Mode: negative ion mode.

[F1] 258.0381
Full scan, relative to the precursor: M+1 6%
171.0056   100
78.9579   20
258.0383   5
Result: Tentatively glycero-3-phosphoserine, NC(COP(=O)(O)OCC(O)CO)C(=O)O (C6H14NO8P, [M-H]-). Likely class: Glycerophospholipids. Observed at 11.0 min. CE 30.
Peaks:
78.9579 O3P-
171.0056 C3H8O6P- loss of C3H5NO2
258.0383 C6H13NO8P- (precursor)
Possible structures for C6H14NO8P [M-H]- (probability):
glycero-3-phosphoserine, NC(COP(=O)(O)OCC(O)CO)C(=O)O 65%
NC(COP(=O)(O)OC(CO)CO)C(=O)O 6%
O=NCC(CO)OP(=O)(O)OCC(O)CO 4%
none of these 25%

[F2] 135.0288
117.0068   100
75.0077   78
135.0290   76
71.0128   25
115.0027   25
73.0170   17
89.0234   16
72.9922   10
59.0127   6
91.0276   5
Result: Composition C4H7O5-; not identified further. The spectrum may be mixed. Observed at 11.0 min. CE 30.

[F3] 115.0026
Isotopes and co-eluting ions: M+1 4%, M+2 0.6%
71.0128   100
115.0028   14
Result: Losses from the precursor: CO2 to 71.0128. Observed at 11.0 min. CE 30.

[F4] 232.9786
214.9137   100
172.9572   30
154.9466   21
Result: Likely inorganic or metal-containing ion. The spectrum may be mixed. Observed at 11.0 min. CE 30.

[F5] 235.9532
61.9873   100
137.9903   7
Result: Likely inorganic or metal-containing ion. A better scan would help confirm this. Observed at 11.0 min. CE 30.

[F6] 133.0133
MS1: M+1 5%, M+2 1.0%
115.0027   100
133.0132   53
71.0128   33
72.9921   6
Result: [M-H]- of C4H6O5; probably Malic acid, O=C(O)CC(O)C(=O)O or a near isomer. Observed at 11.0 min. CE 30.
Peaks:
71.0128 C3H3O2- loss of CH2O3
72.9921 C2HO3- loss of C2H4O2
115.0027 C4H3O4- loss of H2O
133.0132 C4H5O5- (precursor)
Possible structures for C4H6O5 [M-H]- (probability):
Malic acid, O=C(O)CC(O)C(=O)O 36%
2,3-dihydroxy-4-oxobutanoic acid, O=CC(O)C(O)C(=O)O 9%
2,4,4-trihydroxybut-3-enoic acid, O=C(O)C(O)C=C(O)O 8%
3,4,4-trihydroxybut-2-enoic acid, O=C(O)C=C(O)C(O)O 4%
none of these 43%

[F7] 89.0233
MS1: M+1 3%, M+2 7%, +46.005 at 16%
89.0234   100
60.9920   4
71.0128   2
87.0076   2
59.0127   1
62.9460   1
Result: Losses from the precursor: H2O to 71.0128, C2H4 to 60.9920, CH2O to 59.0127. Observed at 11.0 min. CE 30.

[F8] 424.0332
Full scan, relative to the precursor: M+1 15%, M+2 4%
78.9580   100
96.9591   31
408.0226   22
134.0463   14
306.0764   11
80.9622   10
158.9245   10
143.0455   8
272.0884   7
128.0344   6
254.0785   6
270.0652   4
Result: Ion formula probably C11H15N5O9PS-. Observed at 11.0 min. CE 30.
Peaks:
78.9580 O3P-
96.9591 HO4S-
128.0344 C5H6NO3-
134.0463 C5H4N5-
143.0455 C5H7N2O3-
270.0652 C9H12N5O3S-
272.0884 C10H14N3O6-

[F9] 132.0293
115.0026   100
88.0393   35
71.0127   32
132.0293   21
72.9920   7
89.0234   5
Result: Tentatively Aspartic acid, NC(CC(=O)O)C(=O)O or a related isomer (C4H7NO4, [M-H]-). Observed at 11.1 min. CE 30.
Peaks:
71.0127 C3H3O2- loss of CH3NO2
72.9920 C2HO3- loss of C2H5NO
88.0393 C3H6NO2- loss of CO2
89.0234 C3H5O3- loss of HNCO
115.0026 C4H3O4- loss of NH3
132.0293 C4H6NO4- (precursor)
Possible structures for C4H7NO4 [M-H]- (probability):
Aspartic acid, NC(CC(=O)O)C(=O)O 48%
4-amino-2-hydroxy-4-oxobutanoic acid, NC(=O)CC(O)C(=O)O 9%
none of these 43%

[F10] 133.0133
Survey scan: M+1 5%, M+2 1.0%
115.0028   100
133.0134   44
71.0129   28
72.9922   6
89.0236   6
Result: [M-H]- of C4H6O5; probably Malic acid, O=C(O)CC(O)C(=O)O or a near isomer. Observed at 11.1 min. CE 30.
Peaks:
71.0129 C3H3O2- loss of CH2O3
72.9922 C2HO3- loss of C2H4O2
89.0236 C3H5O3- loss of CO2
115.0028 C4H3O4- loss of H2O
133.0134 C4H5O5- (precursor)
Possible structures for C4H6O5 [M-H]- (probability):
Malic acid, O=C(O)CC(O)C(=O)O 36%
2,3-dihydroxy-4-oxobutanoic acid, O=CC(O)C(O)C(=O)O 9%
2,4,4-trihydroxybut-3-enoic acid, O=C(O)C(O)C=C(O)O 8%
3,4,4-trihydroxybut-2-enoic acid, O=C(O)C=C(O)C(O)O 4%
none of these 43%

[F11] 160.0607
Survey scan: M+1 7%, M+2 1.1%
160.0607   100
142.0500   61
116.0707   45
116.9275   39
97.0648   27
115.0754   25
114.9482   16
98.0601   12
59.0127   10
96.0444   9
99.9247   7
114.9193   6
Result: Likely formula C6H11NO4 ([M-H]-, ion C6H10NO4-). Observed at 11.1 min. CE 30.
Peaks:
59.0127 C2H3O2-
96.0444 C5H6NO- loss of CH2O2 + H2O
98.0601 C5H8NO- loss of CH2O3
116.0707 C5H10NO2- loss of CO2
142.0500 C6H8NO3- loss of H2O
160.0607 C6H10NO4- (precursor)
Possible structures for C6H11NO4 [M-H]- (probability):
Aminoadipate, NC(CCCC(=O)O)C(=O)O 21%
CC(CC(N)C(=O)O)C(=O)O 14%
2-Amino-3-methylpentanedioic acid, CC(CC(=O)O)C(N)C(=O)O 6%
none of these 59%

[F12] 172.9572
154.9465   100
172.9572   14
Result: Likely inorganic or metal-containing ion. Observed at 11.1 min. CE 30.

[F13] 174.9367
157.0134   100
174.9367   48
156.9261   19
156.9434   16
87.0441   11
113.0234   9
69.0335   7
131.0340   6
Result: Likely inorganic or metal-containing ion. A better scan would help confirm this. The spectrum may be mixed. Observed at 11.1 min. CE 30.

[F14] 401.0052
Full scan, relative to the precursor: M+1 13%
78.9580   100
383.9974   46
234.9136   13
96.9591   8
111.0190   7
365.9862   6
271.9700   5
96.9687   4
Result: Likely inorganic or metal-containing ion. Observed at 11.1 min. CE 30.

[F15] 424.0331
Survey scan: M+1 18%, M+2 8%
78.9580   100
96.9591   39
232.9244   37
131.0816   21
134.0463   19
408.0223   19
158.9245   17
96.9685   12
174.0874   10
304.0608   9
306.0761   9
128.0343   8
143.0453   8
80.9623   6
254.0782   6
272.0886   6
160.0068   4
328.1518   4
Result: Ion formula probably C11H15N5O9PS-. Observed at 11.1 min. CE 30.
Peaks:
78.9580 O3P-
96.9591 HO4S-
96.9685 H2O4P-
128.0343 C5H6NO3-
131.0816 C5H11N2O2-
134.0463 C5H4N5-
143.0453 C5H7N2O3-
174.0874 C6H12N3O3-
272.0886 C10H14N3O6-

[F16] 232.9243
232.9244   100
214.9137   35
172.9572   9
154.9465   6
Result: Likely inorganic or metal-containing ion. Observed at 11.1 min. CE 30.

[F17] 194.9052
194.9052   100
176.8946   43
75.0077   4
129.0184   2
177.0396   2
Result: Likely inorganic or metal-containing ion. Observed at 11.1 min. CE 30.

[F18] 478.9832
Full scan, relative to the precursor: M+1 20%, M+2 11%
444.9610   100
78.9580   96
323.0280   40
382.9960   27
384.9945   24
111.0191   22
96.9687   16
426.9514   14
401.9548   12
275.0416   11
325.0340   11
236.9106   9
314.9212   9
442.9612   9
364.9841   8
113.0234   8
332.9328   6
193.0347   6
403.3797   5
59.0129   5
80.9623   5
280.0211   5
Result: Likely inorganic or metal-containing ion. Observed at 11.1 min. CE 30.

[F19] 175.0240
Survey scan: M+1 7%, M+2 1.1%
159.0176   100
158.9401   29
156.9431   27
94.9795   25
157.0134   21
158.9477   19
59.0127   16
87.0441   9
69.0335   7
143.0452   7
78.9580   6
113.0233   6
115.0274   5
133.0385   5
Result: Composition C6H7O6-; not identified further. A better scan would help confirm this. Some main peaks are unassigned, so the spectrum may be mixed. Observed at 11.1 min. CE 30.

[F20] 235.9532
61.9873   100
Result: Likely inorganic or metal-containing ion. A better scan would help confirm this. Observed at 11.1 min. CE 30.

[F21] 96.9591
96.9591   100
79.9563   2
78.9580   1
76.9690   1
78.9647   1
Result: Likely inorganic or metal-containing ion. Observed at 11.1 min. CE 30.

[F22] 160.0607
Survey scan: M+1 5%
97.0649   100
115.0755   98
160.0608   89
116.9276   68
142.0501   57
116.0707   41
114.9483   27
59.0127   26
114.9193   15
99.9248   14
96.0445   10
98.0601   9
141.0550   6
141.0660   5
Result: Likely formula C6H11NO4 ([M-H]-, ion C6H10NO4-). Observed at 11.1 min. CE 30.

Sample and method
Sample origin: Mus musculus
MS platform: Thermo Q Exactive HF-X Orbitrap
Sample: method: HILIC negative mode; extract: acetonitrile/methanol/water 4/4/2; treatment: fed (control); genotype: wild type; material: Liver
Data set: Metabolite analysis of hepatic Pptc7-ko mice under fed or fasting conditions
